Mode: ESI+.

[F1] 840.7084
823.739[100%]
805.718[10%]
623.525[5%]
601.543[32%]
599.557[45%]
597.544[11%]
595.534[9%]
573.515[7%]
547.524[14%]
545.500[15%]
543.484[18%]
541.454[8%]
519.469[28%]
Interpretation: Ion formula probably C53H94NO6+. tR 26.0 min.

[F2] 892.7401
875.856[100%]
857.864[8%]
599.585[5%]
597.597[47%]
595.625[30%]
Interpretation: Ion formula probably C57H98NO6+. A better scan would help confirm this. Much of the strong signal is not assigned to this ion. tR 26.0 min.

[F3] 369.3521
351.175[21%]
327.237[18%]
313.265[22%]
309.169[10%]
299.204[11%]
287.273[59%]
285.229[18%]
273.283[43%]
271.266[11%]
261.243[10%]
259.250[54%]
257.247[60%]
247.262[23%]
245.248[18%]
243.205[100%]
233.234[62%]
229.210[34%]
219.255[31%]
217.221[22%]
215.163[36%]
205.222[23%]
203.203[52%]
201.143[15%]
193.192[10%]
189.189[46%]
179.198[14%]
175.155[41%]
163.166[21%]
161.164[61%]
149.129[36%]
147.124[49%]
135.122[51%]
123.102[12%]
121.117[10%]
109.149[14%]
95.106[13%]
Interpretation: Ion formula probably C27H45+. A better scan would help confirm this. Much of the strong signal is not assigned to this ion. tR 25.8 min.

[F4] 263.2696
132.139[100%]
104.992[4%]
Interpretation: Ion formula probably C14H35N2O2+. tR 25.6 min.
Fragment ions: m/z 132.139 C7H18NO+ (C7H17NO lost)

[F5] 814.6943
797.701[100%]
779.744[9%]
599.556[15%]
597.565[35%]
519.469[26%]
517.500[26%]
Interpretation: Ion formula C51H92NO6+; adduct and structure open. A better scan would help confirm this. tR 25.7 min.

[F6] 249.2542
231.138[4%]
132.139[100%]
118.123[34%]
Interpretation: By mass alone: 132.139 C7H18NO+, 118.123 C6H16NO+. No formula scored well. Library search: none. tR 25.7 min.

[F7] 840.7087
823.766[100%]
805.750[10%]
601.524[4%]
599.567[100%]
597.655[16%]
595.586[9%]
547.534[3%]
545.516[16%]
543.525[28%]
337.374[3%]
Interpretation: Ion formula C53H94NO6+; adduct and structure open. Likely class: Glycerolipids. A better scan would help confirm this. tR 25.9 min.
Fragment ions: m/z 545.516 C33H69O5+ | m/z 599.567 C40H73NO2+•

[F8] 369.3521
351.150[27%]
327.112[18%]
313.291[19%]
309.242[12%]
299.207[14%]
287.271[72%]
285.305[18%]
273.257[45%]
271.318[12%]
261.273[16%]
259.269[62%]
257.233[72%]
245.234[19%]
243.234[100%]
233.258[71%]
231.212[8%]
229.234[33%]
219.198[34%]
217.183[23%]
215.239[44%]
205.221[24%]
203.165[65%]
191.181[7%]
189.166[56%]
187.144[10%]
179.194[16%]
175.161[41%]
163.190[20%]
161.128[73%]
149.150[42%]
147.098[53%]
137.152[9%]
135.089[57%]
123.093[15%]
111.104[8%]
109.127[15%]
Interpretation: Ion formula C27H45+; adduct and structure open. A better scan would help confirm this. Much of the strong signal is not assigned to this ion. tR 25.6 min.

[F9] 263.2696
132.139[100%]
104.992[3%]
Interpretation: Ion formula probably C14H35N2O2+. tR 25.8 min.
Fragment ions: m/z 132.139 C7H18NO+ (C7H17NO lost)

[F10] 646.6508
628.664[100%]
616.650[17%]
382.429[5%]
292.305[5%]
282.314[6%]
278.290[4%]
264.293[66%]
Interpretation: Ion formula probably C43H84NO2+. A better scan would help confirm this. Much of the strong signal is not assigned to this ion. tR 25.7 min.

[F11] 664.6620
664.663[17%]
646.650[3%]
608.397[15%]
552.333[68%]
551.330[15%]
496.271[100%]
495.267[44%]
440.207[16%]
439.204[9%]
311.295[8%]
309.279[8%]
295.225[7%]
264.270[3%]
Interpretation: Ion formula probably C43H86NO3+. Much of the strong signal is not assigned to this ion. tR 25.7 min.

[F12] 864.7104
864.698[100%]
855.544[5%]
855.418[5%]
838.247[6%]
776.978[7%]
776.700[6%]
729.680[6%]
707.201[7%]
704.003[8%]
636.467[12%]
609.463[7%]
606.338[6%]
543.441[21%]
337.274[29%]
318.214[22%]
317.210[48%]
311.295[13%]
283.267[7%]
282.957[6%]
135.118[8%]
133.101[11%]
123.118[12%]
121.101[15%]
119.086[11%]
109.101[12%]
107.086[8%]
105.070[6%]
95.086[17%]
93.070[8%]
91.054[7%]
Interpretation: Ion formula probably C55H94NO6+. Likely class: Glycerolipids. tR 25.7 min.
Fragment ions: m/z 91.054 C7H7+ | m/z 93.070 C7H9+ | m/z 95.086 C7H11+ | m/z 105.070 C8H9+ | m/z 107.086 C8H11+ | m/z 109.101 C8H13+ | m/z 119.086 C9H11+ | m/z 121.101 C9H13+ | m/z 123.118 C9H15+ | m/z 133.101 C10H13+ | m/z 311.295 C20H39O2+ | m/z 337.274 C21H37O3+ | m/z 543.441 C35H59O4+ | m/z 729.680 C51H87NO+•

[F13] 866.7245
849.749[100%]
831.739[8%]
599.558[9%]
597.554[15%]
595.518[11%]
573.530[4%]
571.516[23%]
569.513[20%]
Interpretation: Ion formula probably C55H96NO6+. Much of the strong signal is not assigned to this ion. tR 25.9 min.

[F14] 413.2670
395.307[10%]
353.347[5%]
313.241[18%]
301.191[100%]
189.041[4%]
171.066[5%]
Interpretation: Ion formula probably C24H38NaO4+. A better scan would help confirm this. tR 25.8 min.

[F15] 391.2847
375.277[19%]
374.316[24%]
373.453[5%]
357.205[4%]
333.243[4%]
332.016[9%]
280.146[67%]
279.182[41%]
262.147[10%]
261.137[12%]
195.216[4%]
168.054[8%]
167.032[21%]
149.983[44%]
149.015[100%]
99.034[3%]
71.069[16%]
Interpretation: Ion formula C24H39O4+; adduct and structure open. A better scan would help confirm this. Much of the strong signal is not assigned to this ion. tR 25.6 min.

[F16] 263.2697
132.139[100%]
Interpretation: Ion formula probably C14H35N2O2+. tR 25.4 min.
Fragment ions: m/z 132.139 C7H18NO+ (C7H17NO lost)

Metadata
Source: Homo sapiens
Mass spectrometer: LTQ Velos ETD
Material: blood plasma
Method: LC-MS/MS lipidomics positive mode
Clinical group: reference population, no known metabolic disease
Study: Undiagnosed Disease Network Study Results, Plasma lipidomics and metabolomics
